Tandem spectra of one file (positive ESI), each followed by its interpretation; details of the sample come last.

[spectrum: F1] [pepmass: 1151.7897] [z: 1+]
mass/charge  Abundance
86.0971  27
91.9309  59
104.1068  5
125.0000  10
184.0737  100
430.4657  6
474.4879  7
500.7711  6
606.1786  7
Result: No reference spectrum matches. Formula: undetermined. Small ions: 104.1068 C5H14NO+, 86.0971 C5H12N+. RT = 8.5 min

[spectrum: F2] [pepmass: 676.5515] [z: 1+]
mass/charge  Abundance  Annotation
59.0612  11
67.0551  28  C5H7+
69.0706  6  C5H9+
81.0707  30  C6H9+
82.0662  7
83.0863  11  C6H11+
88.1127  4
91.9306  6
93.0704  6  C7H9+
95.0864  22  C7H11+
97.1020  4  C7H13+
100.0763  5
105.0703  5  C8H9+
107.0860  5  C8H11+
109.1016  15  C8H13+
121.1016  6  C9H13+
123.1173  5  C9H15+
135.1169  5  C10H15+
145.0974  100
171.0762  4
363.2986  6
379.2856  61  C23H39O4+
380.2868  13
381.3101  39
399.3228  7
599.5048  12  C39H67O4+ (loss of C2H7NO2)
659.5302  5  C41H71O6+ (loss of NH3)
Result: Composition C41H74NO6+; not identified further. Likely class: Glycerolipids. This scan alone may not settle the call. RT = 13.5 min

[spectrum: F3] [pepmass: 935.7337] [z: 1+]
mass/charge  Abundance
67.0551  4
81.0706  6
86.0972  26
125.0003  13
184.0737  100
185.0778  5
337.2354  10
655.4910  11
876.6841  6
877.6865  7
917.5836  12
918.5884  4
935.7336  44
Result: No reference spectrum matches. Formula: undetermined. Small ions: 86.0972 C5H12N+, 81.0706 C6H9+. RT = 14.0 min

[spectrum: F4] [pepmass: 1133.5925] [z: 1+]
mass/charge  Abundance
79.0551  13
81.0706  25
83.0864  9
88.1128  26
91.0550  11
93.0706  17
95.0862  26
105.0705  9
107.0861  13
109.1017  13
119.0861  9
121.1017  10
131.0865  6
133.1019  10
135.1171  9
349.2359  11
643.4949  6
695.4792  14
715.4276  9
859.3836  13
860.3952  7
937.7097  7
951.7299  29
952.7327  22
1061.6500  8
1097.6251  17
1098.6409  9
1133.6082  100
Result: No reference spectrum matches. Formula: undetermined. Precursor loses HCl to 1097.6251. Small ions: 135.1171 C10H15+, 133.1019 C10H13+, 131.0865 C10H11+, 121.1017 C9H13+, 119.0861 C9H11+, 109.1017 C8H13+, 107.0861 C8H11+, 105.0705 C8H9+, 95.0862 C7H11+, 93.0706 C7H9+, 91.0550 C7H7+, 88.1128 C5H14N+, 83.0864 C6H11+, 81.0706 C6H9+, 79.0551 C6H7+. Commonly read as 91.0550 (benzyl or tropylium), though other structures fit. RT = 14.0 min

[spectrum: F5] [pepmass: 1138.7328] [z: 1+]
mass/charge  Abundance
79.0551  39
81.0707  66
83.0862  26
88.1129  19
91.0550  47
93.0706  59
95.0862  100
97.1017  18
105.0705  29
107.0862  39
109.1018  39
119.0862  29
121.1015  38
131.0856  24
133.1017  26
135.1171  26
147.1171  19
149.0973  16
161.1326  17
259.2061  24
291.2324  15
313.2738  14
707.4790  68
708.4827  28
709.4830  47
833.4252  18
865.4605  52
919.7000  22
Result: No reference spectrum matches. Formula: undetermined. Small ions: 147.1171 C11H15+, 135.1171 C10H15+, 133.1017 C10H13+, 121.1015 C9H13+, 119.0862 C9H11+, 109.1018 C8H13+, 107.0862 C8H11+, 105.0705 C8H9+, 97.1017 C7H13+, 95.0862 C7H11+, 93.0706 C7H9+, 91.0550 C7H7+, 88.1129 C5H14N+, 83.0862 C6H11+, 81.0707 C6H9+, 79.0551 C6H7+. Commonly read as 91.0550 (benzyl or tropylium), though other structures fit. RT = 14.2 min

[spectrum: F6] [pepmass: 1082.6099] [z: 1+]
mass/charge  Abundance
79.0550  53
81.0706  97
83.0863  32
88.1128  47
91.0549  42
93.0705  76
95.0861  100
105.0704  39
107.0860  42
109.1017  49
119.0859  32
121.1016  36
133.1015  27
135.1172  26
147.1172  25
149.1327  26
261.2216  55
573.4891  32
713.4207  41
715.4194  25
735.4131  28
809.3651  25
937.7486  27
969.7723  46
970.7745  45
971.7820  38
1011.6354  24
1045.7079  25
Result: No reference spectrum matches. Formula: undetermined. Small ions: 147.1172 C11H15+, 135.1172 C10H15+, 133.1015 C10H13+, 121.1016 C9H13+, 119.0859 C9H11+, 109.1017 C8H13+, 107.0860 C8H11+, 105.0704 C8H9+, 95.0861 C7H11+, 93.0705 C7H9+, 91.0549 C7H7+, 88.1128 C5H14N+, 83.0863 C6H11+, 81.0706 C6H9+, 79.0550 C6H7+. Commonly read as 91.0549 (benzyl or tropylium), though other structures fit. RT = 14.9 min

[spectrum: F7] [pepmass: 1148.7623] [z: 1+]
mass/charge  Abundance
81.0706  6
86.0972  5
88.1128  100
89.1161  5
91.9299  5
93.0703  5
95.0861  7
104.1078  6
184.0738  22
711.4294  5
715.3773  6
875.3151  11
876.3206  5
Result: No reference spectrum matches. Formula: undetermined. Small ions: 104.1078 C5H14NO+, 95.0861 C7H11+, 93.0703 C7H9+, 88.1128 C5H14N+, 86.0972 C5H12N+, 81.0706 C6H9+. RT = 15.1 min

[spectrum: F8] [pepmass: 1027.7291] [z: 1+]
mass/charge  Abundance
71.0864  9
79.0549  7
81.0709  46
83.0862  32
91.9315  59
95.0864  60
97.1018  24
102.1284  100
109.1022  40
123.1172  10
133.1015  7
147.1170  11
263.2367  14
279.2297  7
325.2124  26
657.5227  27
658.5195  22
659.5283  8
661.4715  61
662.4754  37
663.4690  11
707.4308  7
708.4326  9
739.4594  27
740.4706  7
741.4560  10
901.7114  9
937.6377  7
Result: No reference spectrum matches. Formula: undetermined. Small ions: 133.1015 C10H13+, 123.1172 C9H15+, 109.1022 C8H13+, 102.1284 C6H16N+, 97.1018 C7H13+, 95.0864 C7H11+, 83.0862 C6H11+, 81.0709 C6H9+, 79.0549 C6H7+, 71.0864 C5H11+. RT = 15.9 min

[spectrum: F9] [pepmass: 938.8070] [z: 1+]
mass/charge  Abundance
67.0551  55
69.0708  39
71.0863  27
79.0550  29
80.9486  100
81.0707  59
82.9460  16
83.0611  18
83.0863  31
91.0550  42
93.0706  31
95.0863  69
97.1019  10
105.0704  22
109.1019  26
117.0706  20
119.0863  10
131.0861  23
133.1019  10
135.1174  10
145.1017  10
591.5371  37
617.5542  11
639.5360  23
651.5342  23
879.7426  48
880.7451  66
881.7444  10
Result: Ion formula probably C60H106NO6+. What was isolated is the M+2 isotope of that ion. RT = 16.5 min

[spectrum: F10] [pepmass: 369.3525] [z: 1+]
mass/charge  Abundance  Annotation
50.9305  5
59.0613  27
67.0551  10  C5H7+
69.0708  11  C5H9+
71.0863  9  C5H11+
80.9484  6
81.0706  23  C6H9+
83.0861  10  C6H11+
88.1129  29
91.9304  7
93.0707  6  C7H9+
95.0861  30  C7H11+
107.0860  10  C8H11+
109.1020  26  C8H13+
111.9711  7
123.1175  7  C9H15+
133.1019  7  C10H13+
135.1174  15  C10H15+
147.1168  26  C11H15+
149.1330  10  C11H17+
161.1331  38  C12H17+
175.1488  8  C13H19+
232.1500  6
259.9711  6
294.2004  7
369.3515  100  C27H45+ precursor
Result: Ion formula probably C27H45+. Likely class: Steroids and steroid derivatives. RT = 18.0 min

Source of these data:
Organism or sample type: Homo sapiens
Acquired on: Q-Exactive
Study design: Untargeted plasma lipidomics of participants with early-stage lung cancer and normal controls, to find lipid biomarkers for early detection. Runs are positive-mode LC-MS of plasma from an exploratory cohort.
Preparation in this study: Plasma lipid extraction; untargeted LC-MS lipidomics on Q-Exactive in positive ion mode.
Material: plasma
Method: positive mode LC-MS, Q-Exactive
Clinical group: early-stage lung cancer
Data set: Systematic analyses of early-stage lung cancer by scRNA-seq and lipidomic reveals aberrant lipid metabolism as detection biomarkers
